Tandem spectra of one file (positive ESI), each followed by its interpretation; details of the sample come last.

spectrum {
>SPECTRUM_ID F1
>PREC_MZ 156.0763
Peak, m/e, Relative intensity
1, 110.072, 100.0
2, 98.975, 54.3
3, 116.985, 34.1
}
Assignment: [M+H]+ of C6H9N3O2, probably histidine, NC(Cc1c[nH]cn1)C(=O)O. It comes off at 676 s. Energy setting: 20.
Peaks:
  110.072 C5H8N3+ histidine immonium
Possible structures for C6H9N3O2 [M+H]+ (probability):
  histidine, NC(Cc1c[nH]cn1)C(=O)O (74%)
  none of these (26%)

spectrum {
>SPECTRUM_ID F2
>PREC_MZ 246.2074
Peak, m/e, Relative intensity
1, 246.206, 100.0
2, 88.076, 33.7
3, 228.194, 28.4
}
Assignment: Ion formula C13H28NO3+; adduct and structure open. This scan alone may not settle the call. It comes off at 672 s. Energy setting: 20.
Peaks:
  88.076 C4H10NO+
  228.194 C13H26NO2+
  246.206 precursor
Possible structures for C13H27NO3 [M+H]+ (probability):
  N-(1,3-dihydroxybutan-2-yl)nonanamide, CCCCCCCCC(=O)NC(CO)C(C)O (10%)
  none of these (90%)

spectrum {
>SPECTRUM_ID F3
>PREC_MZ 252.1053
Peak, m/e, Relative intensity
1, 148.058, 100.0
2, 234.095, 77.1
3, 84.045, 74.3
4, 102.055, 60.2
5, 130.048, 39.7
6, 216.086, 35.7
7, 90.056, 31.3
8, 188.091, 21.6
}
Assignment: Ion formula probably C9H18NO7+. This scan alone may not settle the call. It comes off at 638 s. Energy setting: 20.
Peaks:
  84.045 C4H6NO+
  90.056 C3H8NO2+
  102.055 C4H8NO2+
  130.048 C5H8NO3+
  148.058 C5H10NO4+
  188.091 C8H14NO4+
  216.086 C9H14NO5+
  234.095 C9H16NO6+
Possible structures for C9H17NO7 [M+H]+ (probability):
  N-(1-deoxy-fructopyranos-1-yl)-alanine betaine, CC(NCC1(O)OCC(O)C(O)C1O)C(=O)O (21%)
  N-(1-Deoxy-1-fructosyl)alanine, CC(NCC1(O)OC(CO)C(O)C1O)C(=O)O (12%)
  none of these (67%)

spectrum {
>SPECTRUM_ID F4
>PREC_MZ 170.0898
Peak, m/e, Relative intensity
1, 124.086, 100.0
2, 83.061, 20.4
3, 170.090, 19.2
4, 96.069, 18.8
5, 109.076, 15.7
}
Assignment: [M+H]+ of C7H11N3O2, probably 1-Methyl-L-histidine, Cn1cnc(CC(N)C(=O)O)c1. Likely class: Carboxylic acids and derivatives. It comes off at 656 s. Energy setting: 20.
Peaks:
  83.061 C4H7N2+
  109.076 C6H9N2+
  124.086 C6H10N3+
Possible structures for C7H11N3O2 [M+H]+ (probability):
  1-Methyl-L-histidine, Cn1cnc(CC(N)C(=O)O)c1 (73%)
  3-methylhistidine, Cn1cncc1CC(N)C(=O)O (4%)
  2-amino-3-(2-methyl-1H-imidazol-5-yl)propanoic acid, Cc1ncc(CC(N)C(=O)O)[nH]1 (3%)
  none of these (20%)

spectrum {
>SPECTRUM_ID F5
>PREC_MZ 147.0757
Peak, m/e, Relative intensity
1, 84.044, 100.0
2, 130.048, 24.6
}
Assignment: Ion C5H11N2O3+, likely [M+H]+ of C5H10N2O3; structure open. It comes off at 686 s. Energy setting: 20.
Peaks:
  84.044 C4H6NO+
  130.048 C5H8NO3+
Possible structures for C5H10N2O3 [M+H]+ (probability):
  Glutamine, NC(=O)CCC(N)C(=O)O (44%)
  none of these (56%)

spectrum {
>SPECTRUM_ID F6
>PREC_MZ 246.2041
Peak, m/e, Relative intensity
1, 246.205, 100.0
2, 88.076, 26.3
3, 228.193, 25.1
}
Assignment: Ion C13H28NO3+, likely [M+H]+ of C13H27NO3; structure open. This scan alone may not settle the call. It comes off at 699 s. Energy setting: 20.
Peaks:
  88.076 C4H10NO+
  228.193 C13H26NO2+
  246.205 precursor
Possible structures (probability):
  N-(1,3-dihydroxybutan-2-yl)nonanamide, CCCCCCCCC(=O)NC(CO)C(C)O as [M+H]+ (8%)
  Tridecanoic acid, 13-oxo-, O=CCCCCCCCCCCCC(=O)O as [M+NH4]+ (3%)
  none of these (89%)

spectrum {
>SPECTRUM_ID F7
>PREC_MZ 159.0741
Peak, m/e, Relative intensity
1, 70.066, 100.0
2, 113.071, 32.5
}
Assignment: Ion C6H11N2O3+, likely [M+H]+ of C6H10N2O3; structure open. It comes off at 625 s. Energy setting: 20.
Peaks:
  70.066 C4H8N+
  113.071 C5H9N2O+

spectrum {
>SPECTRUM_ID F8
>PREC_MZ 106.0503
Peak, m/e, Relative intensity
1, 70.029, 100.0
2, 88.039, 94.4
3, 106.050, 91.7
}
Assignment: [M+H]+ of C3H7NO3, probably SERINE, NC(CO)C(=O)O. Likely class: Carboxylic acids and derivatives. It comes off at 631 s. Energy setting: 20.
Peaks:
  70.029 C3H4NO+
  88.039 C3H6NO2+
  106.050 precursor
Possible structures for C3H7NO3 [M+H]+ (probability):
  SERINE, NC(CO)C(=O)O (74%)
  none of these (26%)

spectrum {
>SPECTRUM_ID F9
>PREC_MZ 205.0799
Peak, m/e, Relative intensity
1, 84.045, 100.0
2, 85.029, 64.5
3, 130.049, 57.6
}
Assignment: Ion C7H13N2O5+, likely [M+H]+ of C7H12N2O5; structure open. Likely class: Carboxylic acids and derivatives. It comes off at 646 s. Energy setting: 20.
Peaks:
  84.045 C4H6NO+
  85.029 C4H5O2+
  130.049 C5H8NO3+

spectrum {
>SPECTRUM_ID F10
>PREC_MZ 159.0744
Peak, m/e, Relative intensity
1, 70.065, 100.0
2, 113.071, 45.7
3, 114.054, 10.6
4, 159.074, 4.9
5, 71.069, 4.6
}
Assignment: Ion C6H11N2O3+, likely [M+H]+ of C6H10N2O3; structure open. It comes off at 628 s. Energy setting: 20.
Peaks:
  70.065 C4H8N+
  113.071 C5H9N2O+
  114.054 C5H8NO2+
  159.074 precursor

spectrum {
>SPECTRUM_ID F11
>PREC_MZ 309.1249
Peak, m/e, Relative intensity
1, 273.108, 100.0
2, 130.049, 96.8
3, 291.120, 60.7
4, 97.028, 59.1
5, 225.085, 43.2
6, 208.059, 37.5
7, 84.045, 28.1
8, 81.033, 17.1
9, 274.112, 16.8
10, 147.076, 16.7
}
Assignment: Ion C11H21N2O8+, likely [M+H]+ of C11H20N2O8; structure open. It comes off at 649 s. Energy setting: 20.
Peaks:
  81.033 C5H5O+
  84.045 C4H6NO+
  97.028 C5H5O2+
  130.049 C5H8NO3+
  147.076 C5H11N2O3+
  208.059 C10H10NO4+
  225.085 C10H13N2O4+
  273.108 C11H17N2O6+
  291.120 C11H19N2O7+

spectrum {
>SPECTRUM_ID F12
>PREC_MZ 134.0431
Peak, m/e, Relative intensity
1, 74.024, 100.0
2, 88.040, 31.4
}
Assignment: C4H7NO4, seen as [M+H]+; assigned to Aspartic acid, NC(CC(=O)O)C(=O)O. Likely class: Carboxylic acids and derivatives. It comes off at 652 s. Energy setting: 20.
Peaks:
  74.024 C2H4NO2+
  88.040 C3H6NO2+
Possible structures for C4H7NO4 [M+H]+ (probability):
  Aspartic acid, NC(CC(=O)O)C(=O)O (93%)
  none of these (7%)

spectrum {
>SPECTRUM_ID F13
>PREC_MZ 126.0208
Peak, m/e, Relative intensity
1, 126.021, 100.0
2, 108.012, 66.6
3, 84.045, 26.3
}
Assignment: C2H7NO3S, seen as [M+H]+; assigned to Taurine, NCCS(=O)(=O)O. Likely class: Organic sulfonic acids and derivatives. It comes off at 622 s. Energy setting: 20.
Peaks:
  108.012 C2H6NO2S+
  126.021 precursor
Possible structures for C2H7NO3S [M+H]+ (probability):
  Taurine, NCCS(=O)(=O)O (91%)
  none of these (9%)

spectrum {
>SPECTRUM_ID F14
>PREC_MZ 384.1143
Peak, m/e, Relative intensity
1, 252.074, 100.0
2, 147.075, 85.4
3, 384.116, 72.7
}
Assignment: [M+H]+ of C14H17N5O8; a weak lead is S-N6-succinyladenosine, O=C(O)CC(Nc1ncnc2c1ncn2C1OC(CO)C(O)C1O)C(=O)O or something close to it. This scan alone may not settle the call. It comes off at 639 s. Energy setting: 20.
Peaks:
  252.074 C9H10N5O4+
  384.116 precursor
Possible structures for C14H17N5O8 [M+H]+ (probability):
  S-N6-succinyladenosine, O=C(O)CC(Nc1ncnc2c1ncn2C1OC(CO)C(O)C1O)C(=O)O (14%)
  none of these (86%)

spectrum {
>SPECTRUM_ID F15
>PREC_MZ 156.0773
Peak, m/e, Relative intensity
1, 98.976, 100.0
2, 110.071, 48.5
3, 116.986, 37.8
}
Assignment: Ion formula C6H10N3O2+; adduct and structure open. Some main peaks are unassigned, so the spectrum may be mixed. It comes off at 671 s. Energy setting: 20.

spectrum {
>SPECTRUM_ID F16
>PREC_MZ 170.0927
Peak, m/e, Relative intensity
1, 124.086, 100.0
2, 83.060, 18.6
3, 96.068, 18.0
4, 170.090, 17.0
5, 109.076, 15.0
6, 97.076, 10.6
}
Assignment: [M+H]+ of C7H11N3O2, probably 1-Methyl-L-histidine, Cn1cnc(CC(N)C(=O)O)c1. Likely class: Carboxylic acids and derivatives. It comes off at 694 s. Energy setting: 20.
Peaks:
  83.060 C4H7N2+
  97.076 C5H9N2+
  109.076 C6H9N2+
  124.086 C6H10N3+
Possible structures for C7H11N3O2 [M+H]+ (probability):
  1-Methyl-L-histidine, Cn1cnc(CC(N)C(=O)O)c1 (73%)
  3-methylhistidine, Cn1cncc1CC(N)C(=O)O (4%)
  2-amino-3-(2-methyl-1H-imidazol-5-yl)propanoic acid, Cc1ncc(CC(N)C(=O)O)[nH]1 (3%)
  none of these (20%)

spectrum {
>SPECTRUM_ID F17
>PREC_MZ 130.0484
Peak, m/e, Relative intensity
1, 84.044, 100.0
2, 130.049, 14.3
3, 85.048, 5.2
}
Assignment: Ion formula probably C5H8NO3+. This ion alone may not settle the call. It comes off at 613 s. Energy setting: 20.
Peaks:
  84.044 C4H6NO+
  130.049 precursor

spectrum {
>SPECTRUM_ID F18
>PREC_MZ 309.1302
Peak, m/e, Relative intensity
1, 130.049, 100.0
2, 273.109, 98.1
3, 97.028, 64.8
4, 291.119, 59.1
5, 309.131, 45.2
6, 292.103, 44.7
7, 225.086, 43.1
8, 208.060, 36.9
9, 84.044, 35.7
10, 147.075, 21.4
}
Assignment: Ion C11H21N2O8+, likely [M+H]+ of C11H20N2O8; structure open. It comes off at 643 s. Energy setting: 20.
Peaks:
  84.044 C4H6NO+
  97.028 C5H5O2+
  130.049 C5H8NO3+
  147.075 C5H11N2O3+
  208.060 C10H10NO4+
  225.086 C10H13N2O4+
  273.109 C11H17N2O6+
  291.119 C11H19N2O7+
  292.103 C11H18NO8+
  309.131 precursor

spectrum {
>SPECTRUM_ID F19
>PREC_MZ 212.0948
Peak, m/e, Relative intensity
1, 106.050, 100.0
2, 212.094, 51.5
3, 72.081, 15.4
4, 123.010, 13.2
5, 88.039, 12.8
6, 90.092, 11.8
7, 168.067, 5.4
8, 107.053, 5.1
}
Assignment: Tentatively C[N+](C)(CCO)CCCS(=O)(=O)[O-] (C7H17NO4S, [M+H]+). It comes off at 636 s. Energy setting: 20.
Peaks:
  72.081 C4H10N+
  88.039 C3H6NO2+
  90.092 C4H12NO+
  106.050 C3H8NO3+
  123.010 C3H7O3S+
  212.094 precursor
Possible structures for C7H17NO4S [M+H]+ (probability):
  C[N+](C)(CCO)CCCS(=O)(=O)[O-] (65%)
  none of these (35%)

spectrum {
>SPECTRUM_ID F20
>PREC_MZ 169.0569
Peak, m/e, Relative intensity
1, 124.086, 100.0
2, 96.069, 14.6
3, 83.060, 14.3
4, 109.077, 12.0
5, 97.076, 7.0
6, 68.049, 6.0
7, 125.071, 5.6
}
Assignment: Ion formula C5H10N2NaO3+; adduct and structure open. This ion alone may not settle the call. Some main peaks are unassigned, so the spectrum may be mixed. It comes off at 612 s. Energy setting: 20.

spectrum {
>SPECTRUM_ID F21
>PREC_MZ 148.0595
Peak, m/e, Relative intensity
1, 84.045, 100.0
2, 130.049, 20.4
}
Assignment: [M+H]+ of C5H9NO4, probably glutamic acid, NC(CCC(=O)O)C(=O)O. Likely class: Carboxylic acids and derivatives. This scan alone may not settle the call. It comes off at 674 s. Energy setting: 20.
Peaks:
  84.045 C4H6NO+
  130.049 C5H8NO3+
Possible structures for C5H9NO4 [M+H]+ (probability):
  glutamic acid, NC(CCC(=O)O)C(=O)O (87%)
  none of these (13%)

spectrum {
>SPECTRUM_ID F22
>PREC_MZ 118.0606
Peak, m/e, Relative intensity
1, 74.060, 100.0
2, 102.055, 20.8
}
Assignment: Ion formula probably C3H8N3O2+. The spectrum may be mixed. It comes off at 611 s. Energy setting: 20.

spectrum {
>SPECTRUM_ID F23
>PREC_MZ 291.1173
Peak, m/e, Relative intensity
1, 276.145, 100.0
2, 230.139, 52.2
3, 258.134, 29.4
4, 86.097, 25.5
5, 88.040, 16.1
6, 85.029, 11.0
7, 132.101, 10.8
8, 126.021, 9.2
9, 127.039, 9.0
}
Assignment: Ion formula probably C11H19N2O7+. This ion alone may not settle the call. Some main peaks are unassigned, so the spectrum may be mixed. It comes off at 645 s. Energy setting: 20.

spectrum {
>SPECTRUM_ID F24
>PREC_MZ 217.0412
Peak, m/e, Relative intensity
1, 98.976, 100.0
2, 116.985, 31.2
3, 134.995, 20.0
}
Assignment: Reads as inorganic or metal-containing ion. It comes off at 669 s. Energy setting: 20.

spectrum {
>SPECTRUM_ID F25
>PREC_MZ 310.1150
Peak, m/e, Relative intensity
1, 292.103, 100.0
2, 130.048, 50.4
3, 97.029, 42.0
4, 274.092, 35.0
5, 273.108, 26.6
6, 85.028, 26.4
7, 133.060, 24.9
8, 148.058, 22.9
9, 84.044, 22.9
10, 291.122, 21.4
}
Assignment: Ion formula probably C11H20NO9+. It comes off at 633 s. Energy setting: 20.
Peaks:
  84.044 C4H6NO+
  85.028 C4H5O2+
  97.029 C5H5O2+
  130.048 C5H8NO3+
  274.092 C11H16NO7+
  292.103 C11H18NO8+

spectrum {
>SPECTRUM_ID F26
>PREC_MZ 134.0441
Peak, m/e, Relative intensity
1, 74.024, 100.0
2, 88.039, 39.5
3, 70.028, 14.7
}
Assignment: C4H7NO4, seen as [M+H]+; assigned to Aspartic acid, NC(CC(=O)O)C(=O)O. It comes off at 649 s. Energy setting: 20.
Peaks:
  70.028 C3H4NO+
  74.024 C2H4NO2+
  88.039 C3H6NO2+
Possible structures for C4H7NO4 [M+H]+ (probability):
  Aspartic acid, NC(CC(=O)O)C(=O)O (93%)
  none of these (7%)

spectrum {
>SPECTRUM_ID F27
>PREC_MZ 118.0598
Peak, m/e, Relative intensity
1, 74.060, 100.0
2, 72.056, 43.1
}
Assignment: Ion C3H8N3O2+, likely [M+H]+ of C3H7N3O2; structure open. It comes off at 612 s. Energy setting: 20.

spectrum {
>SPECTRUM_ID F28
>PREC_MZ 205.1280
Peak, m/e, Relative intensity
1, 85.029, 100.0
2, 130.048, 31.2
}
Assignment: Ion formula probably C7H17N4O3+. This scan alone may not settle the call. It comes off at 612 s. Energy setting: 20.
Peaks:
  85.029 C4H5O2+

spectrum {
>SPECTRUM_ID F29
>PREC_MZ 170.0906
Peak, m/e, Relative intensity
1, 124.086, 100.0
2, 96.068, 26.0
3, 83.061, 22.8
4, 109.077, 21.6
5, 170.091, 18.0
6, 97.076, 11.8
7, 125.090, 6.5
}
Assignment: [M+H]+ of C7H11N3O2, probably 1-Methyl-L-histidine, Cn1cnc(CC(N)C(=O)O)c1. Likely class: Carboxylic acids and derivatives. It comes off at 635 s. Energy setting: 20.
Peaks:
  83.061 C4H7N2+
  97.076 C5H9N2+
  109.077 C6H9N2+
  124.086 C6H10N3+
  170.091 precursor
Possible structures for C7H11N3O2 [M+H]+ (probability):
  1-Methyl-L-histidine, Cn1cnc(CC(N)C(=O)O)c1 (73%)
  3-methylhistidine, Cn1cncc1CC(N)C(=O)O (4%)
  2-amino-3-(2-methyl-1H-imidazol-5-yl)propanoic acid, Cc1ncc(CC(N)C(=O)O)[nH]1 (3%)
  none of these (20%)

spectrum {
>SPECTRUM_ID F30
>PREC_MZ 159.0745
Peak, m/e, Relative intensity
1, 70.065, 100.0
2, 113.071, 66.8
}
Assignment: Ion C6H11N2O3+, likely [M+H]+ of C6H10N2O3; structure open. It comes off at 623 s. Energy setting: 20.
Peaks:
  70.065 C4H8N+
  113.071 C5H9N2O+

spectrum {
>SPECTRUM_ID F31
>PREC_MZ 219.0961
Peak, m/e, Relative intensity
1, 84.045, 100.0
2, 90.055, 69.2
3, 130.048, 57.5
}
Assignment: Tentatively CC(NC(=O)CCC(N)C(=O)O)C(=O)O (C8H14N2O5, [M+H]+). It comes off at 624 s. Energy setting: 20.
Peaks:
  84.045 C4H6NO+
  90.055 C3H8NO2+
Possible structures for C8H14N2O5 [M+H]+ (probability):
  CC(NC(=O)CCC(N)C(=O)O)C(=O)O (51%)
  none of these (49%)

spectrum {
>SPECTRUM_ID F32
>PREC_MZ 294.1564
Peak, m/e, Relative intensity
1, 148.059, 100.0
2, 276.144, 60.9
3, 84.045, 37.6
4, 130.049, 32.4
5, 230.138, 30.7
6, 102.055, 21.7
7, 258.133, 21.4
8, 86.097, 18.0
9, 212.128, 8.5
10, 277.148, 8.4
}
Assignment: Ion formula probably C12H24NO7+. It comes off at 636 s. Energy setting: 20.
Peaks:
  84.045 C4H6NO+
  86.097 C5H12N+
  102.055 C4H8NO2+
  130.049 C5H8NO3+
  148.059 C5H10NO4+
  212.128 C11H18NO3+
  230.138 C11H20NO4+
  258.133 C12H20NO5+
  276.144 C12H22NO6+

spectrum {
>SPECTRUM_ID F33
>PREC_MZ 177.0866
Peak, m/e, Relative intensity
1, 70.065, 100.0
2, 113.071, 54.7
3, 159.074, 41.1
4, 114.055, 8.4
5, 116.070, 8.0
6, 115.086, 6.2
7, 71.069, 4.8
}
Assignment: Tentatively 2-amino-5-(carboxyamino)pentanoic acid, NC(CCCNC(=O)O)C(=O)O (C6H12N2O4, [M+H]+). Likely class: Carboxylic acids and derivatives. It comes off at 640 s. Energy setting: 20.
Peaks:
  70.065 C4H8N+
  113.071 C5H9N2O+
  114.055 C5H8NO2+
  115.086 C5H11N2O+
  116.070 C5H10NO2+
  159.074 C6H11N2O3+
Possible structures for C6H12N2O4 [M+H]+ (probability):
  2-amino-5-(carboxyamino)pentanoic acid, NC(CCCNC(=O)O)C(=O)O (63%)
  [3-(carboxyamino)-2-methylpropyl]carbamic acid, CC(CNC(=O)O)CNC(=O)O (3%)
  none of these (34%)

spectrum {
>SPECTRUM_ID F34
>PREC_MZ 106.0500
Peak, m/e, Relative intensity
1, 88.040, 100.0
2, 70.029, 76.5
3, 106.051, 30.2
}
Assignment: [M+H]+ of C3H7NO3, probably SERINE, NC(CO)C(=O)O. Likely class: Carboxylic acids and derivatives. It comes off at 634 s. Energy setting: 20.
Peaks:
  70.029 C3H4NO+
  88.040 C3H6NO2+
  106.051 precursor
Possible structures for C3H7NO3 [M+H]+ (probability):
  SERINE, NC(CO)C(=O)O (75%)
  none of these (25%)

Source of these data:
Species: Homo sapiens
Instrument: Bruker Impact II QqTOF
Clinical group: compensated NAFLD-related cirrhosis
Method: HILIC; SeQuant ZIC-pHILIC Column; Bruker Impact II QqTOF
Material: serum
This injection: chromatography: HILIC; SeQuant ZIC-pHILIC Column
Title: Cirrhosis-related metabolomics study
Accession: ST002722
